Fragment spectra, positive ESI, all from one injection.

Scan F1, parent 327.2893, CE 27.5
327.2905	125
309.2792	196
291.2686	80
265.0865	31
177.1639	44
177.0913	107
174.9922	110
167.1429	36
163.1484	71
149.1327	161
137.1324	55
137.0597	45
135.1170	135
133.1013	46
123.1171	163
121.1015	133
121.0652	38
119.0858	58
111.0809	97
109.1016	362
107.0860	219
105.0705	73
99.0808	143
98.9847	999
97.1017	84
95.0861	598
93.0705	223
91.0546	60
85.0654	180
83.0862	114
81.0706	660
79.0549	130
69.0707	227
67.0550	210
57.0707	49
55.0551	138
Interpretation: Ion formula C20H39O3+; adduct and structure open. (p = 0.99).
Fragment ions: 55.0551 = C4H7+; 57.0707 = C4H9+; 67.0550 = C5H7+; 69.0707 = C5H9+; 79.0549 = C6H7+; 81.0706 = C6H9+; 83.0862 = C6H11+; 85.0654 = C5H9O+; 91.0546 = C7H7+; 93.0705 = C7H9+; 95.0861 = C7H11+; 97.1017 = C7H13+; 99.0808 = C6H11O+; 105.0705 = C8H9+; 107.0860 = C8H11+; 109.1016 = C8H13+; 111.0809 = C7H11O+; 119.0858 = C9H11+; 121.1015 = C9H13+; 123.1171 = C9H15+; 133.1013 = C10H13+ (C10H26O3 lost); 135.1170 = C10H15+ (C10H24O3 lost); 137.1324 = C10H17+ (C10H22O3 lost); 149.1327 = C11H17+ (C9H22O3 lost); 163.1484 = C12H19+ (C8H20O3 lost); 177.1639 = C13H21+ (C7H18O3 lost); 291.2686 = C20H35O+ (2 H2O lost); 309.2792 = C20H37O2+ (H2O lost); 327.2905 = C20H39O3+ precursor

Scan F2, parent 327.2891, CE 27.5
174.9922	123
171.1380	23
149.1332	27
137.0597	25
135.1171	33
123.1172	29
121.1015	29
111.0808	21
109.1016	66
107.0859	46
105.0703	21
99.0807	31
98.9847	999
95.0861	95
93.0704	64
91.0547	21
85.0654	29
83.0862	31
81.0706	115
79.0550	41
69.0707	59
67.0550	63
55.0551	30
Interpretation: C20H39O3+; most likely C20H38O3 as [M+H]+. No structure assigned. Much of the strong signal is not assigned to this ion.

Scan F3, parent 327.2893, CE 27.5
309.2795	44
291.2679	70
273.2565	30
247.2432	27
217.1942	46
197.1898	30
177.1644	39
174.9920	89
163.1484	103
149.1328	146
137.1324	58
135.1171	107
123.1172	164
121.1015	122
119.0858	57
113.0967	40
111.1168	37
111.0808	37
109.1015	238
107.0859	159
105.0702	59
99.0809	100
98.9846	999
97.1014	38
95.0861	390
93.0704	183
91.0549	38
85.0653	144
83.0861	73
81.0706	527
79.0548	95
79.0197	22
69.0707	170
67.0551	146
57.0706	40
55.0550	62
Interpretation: Ion formula C20H39O3+; adduct and structure open. (p = 0.99).
Fragment ions: 55.0550 = C4H7+; 57.0706 = C4H9+; 67.0551 = C5H7+; 69.0707 = C5H9+; 79.0548 = C6H7+; 81.0706 = C6H9+; 83.0861 = C6H11+; 85.0653 = C5H9O+; 93.0704 = C7H9+; 95.0861 = C7H11+; 99.0809 = C6H11O+; 105.0702 = C8H9+; 107.0859 = C8H11+; 109.1015 = C8H13+; 113.0967 = C7H13O+; 119.0858 = C9H11+; 121.1015 = C9H13+; 123.1172 = C9H15+; 135.1171 = C10H15+ (C10H24O3 lost); 137.1324 = C10H17+ (C10H22O3 lost); 149.1328 = C11H17+ (C9H22O3 lost); 163.1484 = C12H19+ (C8H20O3 lost); 291.2679 = C20H35O+ (2 H2O lost); 309.2795 = C20H37O2+ (H2O lost)

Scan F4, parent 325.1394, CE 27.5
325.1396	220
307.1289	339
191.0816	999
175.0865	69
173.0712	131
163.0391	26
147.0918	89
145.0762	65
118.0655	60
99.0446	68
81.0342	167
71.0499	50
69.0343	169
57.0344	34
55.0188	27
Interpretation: [M+H]+ of C15H20N2O6, probably Quinoxalinedione + 2Methyl +, Cc1cc2[nH]c(=O)c(=O)n(CC(O)C(O)C(O)CO)c2cc1C. (p = 0.83).
Structure candidates for C15H20N2O6 [M+H]+, most likely first: Quinoxalinedione + 2Methyl +, Cc1cc2[nH]c(=O)c(=O)n(CC(O)C(O)C(O)CO)c2cc1C (0.83); something else (0.17)
Fragment ions: 69.0343 = C4H5O+; 71.0499 = C4H7O+; 81.0342 = C5H5O+; 99.0446 = C5H7O2+; 118.0655 = C8H8N+; 145.0762 = C9H9N2+ (C6H12O6 lost); 147.0918 = C9H11N2+ (C6H10O6 lost); 173.0712 = C10H9N2O+ (C5H12O5 lost); 175.0865 = C10H11N2O+ (C5H10O5 lost); 191.0816 = C10H11N2O2+ (piece *n1c(=O)c(=O)[nH]c2cc(C)c(C)cc21); 307.1289 = C15H19N2O5+ (H2O lost); 325.1396 = C15H21N2O6+ precursor

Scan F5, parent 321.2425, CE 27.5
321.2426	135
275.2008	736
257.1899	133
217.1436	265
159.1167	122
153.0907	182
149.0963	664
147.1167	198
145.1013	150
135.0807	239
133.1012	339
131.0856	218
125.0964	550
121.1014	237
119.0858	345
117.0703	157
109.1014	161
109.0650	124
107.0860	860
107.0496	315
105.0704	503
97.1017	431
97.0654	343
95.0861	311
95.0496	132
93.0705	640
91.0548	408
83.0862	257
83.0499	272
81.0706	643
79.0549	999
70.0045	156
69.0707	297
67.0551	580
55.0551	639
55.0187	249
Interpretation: Tentatively the lipid FA 18:4;O ethyl ester (C20H32O3, [M+H]+). (p = 0.67).
Fragment ions: 55.0187 = C3H3O+; 55.0551 = C4H7+; 67.0551 = C5H7+; 69.0707 = C5H9+; 79.0549 = C6H7+; 81.0706 = C6H9+; 83.0499 = C5H7O+; 83.0862 = C6H11+; 91.0548 = C7H7+; 93.0705 = C7H9+; 95.0496 = C6H7O+; 95.0861 = C7H11+; 97.0654 = C6H9O+; 97.1017 = C7H13+; 105.0704 = C8H9+; 107.0496 = C7H7O+; 107.0860 = C8H11+; 109.0650 = C7H9O+; 109.1014 = C8H13+; 117.0703 = C9H9+; 119.0858 = C9H11+; 121.1014 = C9H13+; 125.0964 = C8H13O+ (C12H20O2 lost); 131.0856 = C10H11+ (C10H22O3 lost); 133.1012 = C10H13+ (C10H20O3 lost); 135.0807 = C9H11O+ (C11H22O2 lost); 145.1013 = C11H13+ (C9H20O3 lost); 147.1167 = C11H15+ (C9H18O3 lost); 149.0963 = C10H13O+ (C10H20O2 lost); 153.0907 = C9H13O2+ (C11H20O lost); 159.1167 = C12H15+ (C8H18O3 lost); 257.1899 = C18H25O+ (C2H8O2 lost); 275.2008 = C18H27O2+ (C2H6O lost); 321.2426 = C20H33O3+ precursor

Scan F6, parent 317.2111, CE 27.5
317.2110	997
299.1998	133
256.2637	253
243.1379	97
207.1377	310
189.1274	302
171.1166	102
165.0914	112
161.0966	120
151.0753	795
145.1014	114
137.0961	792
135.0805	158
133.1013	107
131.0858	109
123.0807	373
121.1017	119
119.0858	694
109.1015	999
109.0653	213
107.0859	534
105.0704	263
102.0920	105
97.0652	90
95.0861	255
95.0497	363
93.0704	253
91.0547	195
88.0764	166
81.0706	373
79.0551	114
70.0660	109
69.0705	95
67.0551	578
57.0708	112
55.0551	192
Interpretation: Small ions: 165.0914 C10H13O2+, 145.1014 C11H13+, 137.0961 C9H13O+, 135.0805 C9H11O+, 133.1013 C10H13+, 131.0858 C10H11+, 123.0807 C8H11O+, 121.1017 C9H13+, 119.0858 C9H11+, 109.1015 C8H13+, 109.0653 C7H9O+, 107.0859 C8H11+, 105.0704 C8H9+, 102.0920 C5H12NO+, 97.0652 C6H9O+, 95.0861 C7H11+, 95.0497 C6H7O+, 93.0704 C7H9+, 91.0547 C7H7+. Commonly read as 91.0547 (benzyl or tropylium), though other structures fit. Formula: undetermined. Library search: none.

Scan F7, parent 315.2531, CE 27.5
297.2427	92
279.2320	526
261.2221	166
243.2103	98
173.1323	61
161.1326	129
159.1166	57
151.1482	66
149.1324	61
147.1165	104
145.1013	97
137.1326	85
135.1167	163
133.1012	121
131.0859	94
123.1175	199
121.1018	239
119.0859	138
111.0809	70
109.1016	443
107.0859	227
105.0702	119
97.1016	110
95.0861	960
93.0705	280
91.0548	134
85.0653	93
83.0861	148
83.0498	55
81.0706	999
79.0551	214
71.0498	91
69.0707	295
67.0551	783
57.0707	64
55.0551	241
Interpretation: Tentatively the lipid FA 18:1;O2 (C18H34O4, [M+H]+). (p = 0.54).
Fragment ions: 55.0551 = C4H7+; 57.0707 = C4H9+; 67.0551 = C5H7+; 69.0707 = C5H9+; 71.0498 = C4H7O+; 79.0551 = C6H7+; 81.0706 = C6H9+; 83.0498 = C5H7O+; 83.0861 = C6H11+; 85.0653 = C5H9O+; 91.0548 = C7H7+; 93.0705 = C7H9+; 95.0861 = C7H11+; 97.1016 = C7H13+; 105.0702 = C8H9+; 107.0859 = C8H11+; 109.1016 = C8H13+; 111.0809 = C7H11O+; 119.0859 = C9H11+ (C9H24O4 lost); 121.1018 = C9H13+ (C9H22O4 lost); 123.1175 = C9H15+ (C9H20O4 lost); 131.0859 = C10H11+ (C8H24O4 lost); 133.1012 = C10H13+ (C8H22O4 lost); 135.1167 = C10H15+ (C8H20O4 lost); 137.1326 = C10H17+ (C8H18O4 lost); 145.1013 = C11H13+ (C7H22O4 lost); 147.1165 = C11H15+ (C7H20O4 lost); 149.1324 = C11H17+ (C7H18O4 lost); 151.1482 = C11H19+ (C7H16O4 lost); 159.1166 = C12H15+ (C6H20O4 lost); 161.1326 = C12H17+ (C6H18O4 lost); 173.1323 = C13H17+ (C5H18O4 lost); 243.2103 = C18H27+ (H8O4 lost); 261.2221 = C18H29O+ (3 H2O lost); 279.2320 = C18H31O2+ (2 H2O lost); 297.2427 = C18H33O3+ (H2O lost)

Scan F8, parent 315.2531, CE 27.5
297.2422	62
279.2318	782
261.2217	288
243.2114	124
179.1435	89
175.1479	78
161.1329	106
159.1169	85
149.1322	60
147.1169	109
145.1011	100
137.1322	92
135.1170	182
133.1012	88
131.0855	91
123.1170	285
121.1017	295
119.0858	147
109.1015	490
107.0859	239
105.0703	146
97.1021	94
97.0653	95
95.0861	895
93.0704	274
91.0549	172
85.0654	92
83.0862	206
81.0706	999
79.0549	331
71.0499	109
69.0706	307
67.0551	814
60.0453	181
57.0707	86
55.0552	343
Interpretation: Tentatively the lipid FA 18:1;O2 (C18H34O4, [M+H]+). (p = 0.54).
Fragment ions: 55.0552 = C4H7+; 57.0707 = C4H9+; 67.0551 = C5H7+; 69.0706 = C5H9+; 71.0499 = C4H7O+; 79.0549 = C6H7+; 81.0706 = C6H9+; 83.0862 = C6H11+; 85.0654 = C5H9O+; 91.0549 = C7H7+; 93.0704 = C7H9+; 95.0861 = C7H11+; 97.0653 = C6H9O+; 97.1021 = C7H13+; 105.0703 = C8H9+; 107.0859 = C8H11+; 109.1015 = C8H13+; 119.0858 = C9H11+ (C9H24O4 lost); 121.1017 = C9H13+ (C9H22O4 lost); 123.1170 = C9H15+ (C9H20O4 lost); 131.0855 = C10H11+ (C8H24O4 lost); 133.1012 = C10H13+ (C8H22O4 lost); 135.1170 = C10H15+ (C8H20O4 lost); 137.1322 = C10H17+ (C8H18O4 lost); 145.1011 = C11H13+ (C7H22O4 lost); 147.1169 = C11H15+ (C7H20O4 lost); 149.1322 = C11H17+ (C7H18O4 lost); 159.1169 = C12H15+ (C6H20O4 lost); 161.1329 = C12H17+ (C6H18O4 lost); 243.2114 = C18H27+ (H8O4 lost); 261.2217 = C18H29O+ (3 H2O lost); 279.2318 = C18H31O2+ (2 H2O lost); 297.2422 = C18H33O3+ (H2O lost)

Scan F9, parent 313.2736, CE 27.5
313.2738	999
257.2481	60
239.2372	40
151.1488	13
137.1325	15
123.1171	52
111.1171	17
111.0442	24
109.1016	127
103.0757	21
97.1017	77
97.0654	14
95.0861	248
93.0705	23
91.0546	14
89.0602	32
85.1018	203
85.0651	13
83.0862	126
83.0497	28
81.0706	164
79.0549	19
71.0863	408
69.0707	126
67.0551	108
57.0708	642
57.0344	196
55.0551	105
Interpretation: Probably MG 16:0, C19H38O4, as [M+H-H2O]+. (p = 0.84).
Fragment ions: 55.0551 = C4H7+; 57.0344 = C3H5O+; 57.0708 = C4H9+; 67.0551 = C5H7+; 69.0707 = C5H9+; 71.0863 = C5H11+; 81.0706 = C6H9+; 83.0497 = C5H7O+; 83.0862 = C6H11+; 85.1018 = C6H13+; 95.0861 = C7H11+; 97.1017 = C7H13+; 109.1016 = C8H13+; 123.1171 = C9H15+ (C10H22O3 lost); 239.2372 = C16H31O+ (C3H6O2 lost); 257.2481 = C16H33O2+ (C3H4O lost); 313.2738 = C19H37O3+ precursor

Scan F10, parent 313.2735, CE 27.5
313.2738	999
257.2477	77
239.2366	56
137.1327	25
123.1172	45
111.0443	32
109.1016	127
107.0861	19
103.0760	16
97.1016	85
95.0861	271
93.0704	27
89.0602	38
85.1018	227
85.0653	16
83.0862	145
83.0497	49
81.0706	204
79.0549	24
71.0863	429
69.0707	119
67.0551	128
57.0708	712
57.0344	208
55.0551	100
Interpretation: Probably MG 16:0, C19H38O4, as [M+H-H2O]+. (p = 0.84).
Fragment ions: 55.0551 = C4H7+; 57.0344 = C3H5O+; 57.0708 = C4H9+; 67.0551 = C5H7+; 69.0707 = C5H9+; 71.0863 = C5H11+; 81.0706 = C6H9+; 83.0497 = C5H7O+; 83.0862 = C6H11+; 85.1018 = C6H13+; 95.0861 = C7H11+; 97.1016 = C7H13+; 109.1016 = C8H13+; 111.0443 = C6H7O2+; 123.1172 = C9H15+ (C10H22O3 lost); 239.2366 = C16H31O+ (C3H6O2 lost); 257.2477 = C16H33O2+ (C3H4O lost); 313.2738 = C19H37O3+ precursor

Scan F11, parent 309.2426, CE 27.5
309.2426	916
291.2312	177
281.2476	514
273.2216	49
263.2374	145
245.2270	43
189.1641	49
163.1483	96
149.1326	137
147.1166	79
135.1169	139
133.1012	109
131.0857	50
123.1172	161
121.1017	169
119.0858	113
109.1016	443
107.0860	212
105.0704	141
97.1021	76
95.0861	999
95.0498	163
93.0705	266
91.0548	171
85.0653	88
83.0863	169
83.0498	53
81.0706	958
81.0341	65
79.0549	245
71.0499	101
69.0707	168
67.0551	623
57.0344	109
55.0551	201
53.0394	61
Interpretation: Tentatively the lipid MG 16:2 (C19H34O4, [M+H-H2O]+). (p = 0.56).
Fragment ions: 53.0394 = C4H5+; 55.0551 = C4H7+; 57.0344 = C3H5O+; 67.0551 = C5H7+; 69.0707 = C5H9+; 71.0499 = C4H7O+; 79.0549 = C6H7+; 81.0341 = C5H5O+; 81.0706 = C6H9+; 83.0498 = C5H7O+; 83.0863 = C6H11+; 85.0653 = C5H9O+; 91.0548 = C7H7+; 93.0705 = C7H9+; 95.0498 = C6H7O+; 95.0861 = C7H11+; 97.1021 = C7H13+; 105.0704 = C8H9+; 107.0860 = C8H11+; 109.1016 = C8H13+; 119.0858 = C9H11+ (C10H22O3 lost); 121.1017 = C9H13+ (C10H20O3 lost); 123.1172 = C9H15+ (C10H18O3 lost); 131.0857 = C10H11+ (C9H22O3 lost); 133.1012 = C10H13+ (C9H20O3 lost); 135.1169 = C10H15+ (C9H18O3 lost); 147.1166 = C11H15+ (C8H18O3 lost); 149.1326 = C11H17+ (C8H16O3 lost); 163.1483 = C12H19+ (C7H14O3 lost); 189.1641 = C14H21+ (C5H12O3 lost); 245.2270 = C18H29+ (CH2O2 + H2O lost); 263.2374 = C18H31O+ (CH2O2 lost); 273.2216 = C19H29O+ (2 H2O lost); 281.2476 = C18H33O2+ (CO lost); 309.2426 = C19H33O3+ precursor

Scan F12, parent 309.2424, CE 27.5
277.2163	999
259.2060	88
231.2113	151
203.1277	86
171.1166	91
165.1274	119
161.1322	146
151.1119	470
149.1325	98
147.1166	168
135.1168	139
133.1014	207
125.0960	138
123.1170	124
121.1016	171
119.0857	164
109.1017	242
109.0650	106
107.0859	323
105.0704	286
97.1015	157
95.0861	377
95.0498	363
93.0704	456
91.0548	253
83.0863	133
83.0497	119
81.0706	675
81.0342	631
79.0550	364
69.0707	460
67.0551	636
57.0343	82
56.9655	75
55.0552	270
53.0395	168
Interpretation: Tentatively the lipid FA 18:3;O methyl ester (C19H32O3, [M+H]+). (p = 0.62).
Fragment ions: 53.0395 = C4H5+; 55.0552 = C4H7+; 57.0343 = C3H5O+; 67.0551 = C5H7+; 69.0707 = C5H9+; 79.0550 = C6H7+; 81.0342 = C5H5O+; 81.0706 = C6H9+; 83.0497 = C5H7O+; 83.0863 = C6H11+; 91.0548 = C7H7+; 93.0704 = C7H9+; 95.0498 = C6H7O+; 95.0861 = C7H11+; 97.1015 = C7H13+; 105.0704 = C8H9+; 107.0859 = C8H11+; 109.0650 = C7H9O+; 109.1017 = C8H13+; 119.0857 = C9H11+ (C10H22O3 lost); 121.1016 = C9H13+ (C10H20O3 lost); 123.1170 = C9H15+ (C10H18O3 lost); 125.0960 = C8H13O+ (C11H20O2 lost); 133.1014 = C10H13+ (C9H20O3 lost); 135.1168 = C10H15+ (C9H18O3 lost); 147.1166 = C11H15+ (C8H18O3 lost); 149.1325 = C11H17+ (C8H16O3 lost); 151.1119 = C10H15O+ (C9H18O2 lost); 161.1322 = C12H17+ (C7H16O3 lost); 165.1274 = C11H17O+ (C8H16O2 lost); 231.2113 = C17H27+ (C2H6O3 lost); 259.2060 = C18H27O+ (CH6O2 lost); 277.2163 = C18H29O2+ (CH4O lost)

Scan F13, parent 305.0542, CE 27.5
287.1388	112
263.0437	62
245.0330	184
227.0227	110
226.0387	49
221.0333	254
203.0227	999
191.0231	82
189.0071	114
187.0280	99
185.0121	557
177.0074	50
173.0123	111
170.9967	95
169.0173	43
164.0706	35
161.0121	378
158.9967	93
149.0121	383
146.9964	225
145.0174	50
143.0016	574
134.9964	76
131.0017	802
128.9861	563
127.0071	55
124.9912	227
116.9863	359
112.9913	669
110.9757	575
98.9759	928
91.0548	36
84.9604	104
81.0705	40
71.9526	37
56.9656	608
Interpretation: Reads as calcium adduct ion (CaC10H17O8+). (p = 0.68).

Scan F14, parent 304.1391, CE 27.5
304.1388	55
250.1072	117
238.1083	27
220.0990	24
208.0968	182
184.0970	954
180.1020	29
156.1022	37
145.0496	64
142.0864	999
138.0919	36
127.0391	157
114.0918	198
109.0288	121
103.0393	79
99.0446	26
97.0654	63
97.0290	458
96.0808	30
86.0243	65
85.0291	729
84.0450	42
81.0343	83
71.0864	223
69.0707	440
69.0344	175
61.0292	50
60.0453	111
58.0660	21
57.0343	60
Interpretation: C13H22NO7+; most likely C13H21NO7 as [M+H]+. No structure assigned. (p = 0.81).
Fragment ions: 57.0343 = C3H5O+; 60.0453 = C2H6NO+; 61.0292 = C2H5O2+; 69.0344 = C4H5O+; 69.0707 = C5H9+; 71.0864 = C5H11+; 81.0343 = C5H5O+; 84.0450 = C4H6NO+; 85.0291 = C4H5O2+; 86.0243 = C3H4NO2+; 97.0290 = C5H5O2+; 97.0654 = C6H9O+; 103.0393 = C4H7O3+; 109.0288 = C6H5O2+ (C7H17NO5 lost); 114.0918 = C6H12NO+ (C7H10O6 lost); 127.0391 = C6H7O3+ (C7H15NO4 lost); 142.0864 = C7H12NO2+ (C6H10O5 lost); 145.0496 = C6H9O4+ (C7H13NO3 lost); 184.0970 = C9H14NO3+ (C4H8O4 lost); 208.0968 = C11H14NO3+ (C2H8O4 lost); 250.1072 = C13H16NO4+ (3 H2O lost); 304.1388 = C13H22NO7+ precursor

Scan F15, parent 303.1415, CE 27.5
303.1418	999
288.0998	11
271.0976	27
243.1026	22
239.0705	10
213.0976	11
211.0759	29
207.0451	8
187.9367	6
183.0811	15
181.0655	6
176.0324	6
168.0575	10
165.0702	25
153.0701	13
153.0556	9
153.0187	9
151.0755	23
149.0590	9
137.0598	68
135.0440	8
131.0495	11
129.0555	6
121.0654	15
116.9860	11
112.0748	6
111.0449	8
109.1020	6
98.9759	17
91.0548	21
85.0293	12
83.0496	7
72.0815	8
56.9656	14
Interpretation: Small ions: 121.0654 C8H9O+, 91.0548 C7H7+, 83.0496 C5H7O+. Commonly read as 91.0548 (benzyl or tropylium), though other structures fit. Formula: undetermined. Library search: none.

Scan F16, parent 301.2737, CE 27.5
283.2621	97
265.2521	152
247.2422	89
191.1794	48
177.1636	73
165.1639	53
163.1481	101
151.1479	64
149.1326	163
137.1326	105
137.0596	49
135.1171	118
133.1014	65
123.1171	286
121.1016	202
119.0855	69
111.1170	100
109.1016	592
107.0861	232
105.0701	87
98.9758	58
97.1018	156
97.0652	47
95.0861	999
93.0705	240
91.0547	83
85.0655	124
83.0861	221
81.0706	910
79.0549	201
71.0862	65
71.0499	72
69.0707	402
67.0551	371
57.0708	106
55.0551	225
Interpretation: C18H37O3+; most likely C18H36O3 as [M+H]+. No structure assigned. (p = 0.89).
Fragment ions: 55.0551 = C4H7+; 57.0708 = C4H9+; 67.0551 = C5H7+; 69.0707 = C5H9+; 71.0499 = C4H7O+; 71.0862 = C5H11+; 79.0549 = C6H7+; 81.0706 = C6H9+; 83.0861 = C6H11+; 85.0655 = C5H9O+; 91.0547 = C7H7+; 93.0705 = C7H9+; 95.0861 = C7H11+; 97.0652 = C6H9O+; 97.1018 = C7H13+; 105.0701 = C8H9+ (C10H28O3 lost); 107.0861 = C8H11+ (C10H26O3 lost); 109.1016 = C8H13+ (C10H24O3 lost); 111.1170 = C8H15+ (C10H22O3 lost); 119.0855 = C9H11+ (C9H26O3 lost); 121.1016 = C9H13+ (C9H24O3 lost); 123.1171 = C9H15+ (C9H22O3 lost); 133.1014 = C10H13+ (C8H24O3 lost); 135.1171 = C10H15+ (C8H22O3 lost); 137.1326 = C10H17+ (C8H20O3 lost); 149.1326 = C11H17+ (C7H20O3 lost); 151.1479 = C11H19+ (C7H18O3 lost); 163.1481 = C12H19+ (C6H18O3 lost); 165.1639 = C12H21+ (C6H16O3 lost); 247.2422 = C18H31+ (3 H2O lost)

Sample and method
Organism listed for the study: Ilex latifolia
Mass spectrometer: Q Exactive
Title: Reference metabolome of Ilex latifolia, several tissues, redundant spectra removed
